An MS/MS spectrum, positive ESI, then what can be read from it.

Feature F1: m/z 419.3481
338.2687 : 29 = C20H36NO3+ (C2H11NO2 lost) / 320.2589 : 38 = C20H34NO2+ (C2H13NO3 lost) / 238.1801 : 55 / 216.1597 : 74 = C11H22NO3+ / 214.1443 : 20 = C11H20NO3+ / 198.1493 : 32 = C11H20NO2+ / 106.0500 : 17 = C3H8NO3+ / 90.9768 : 17 / 80.9481 : 13 / 62.0605 : 100 = C2H8NO+
Best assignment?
Tentative composition C22H47N2O5+. This ion alone may not settle the call. RT 207 s.

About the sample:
Organism or sample type: Homo sapiens
MS platform: Q Exactive
Preparation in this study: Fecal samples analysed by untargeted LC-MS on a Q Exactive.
Clinical group: inflammatory bowel disease
Material: feces
Project: IBD Stool Samples Metabolomics
Repository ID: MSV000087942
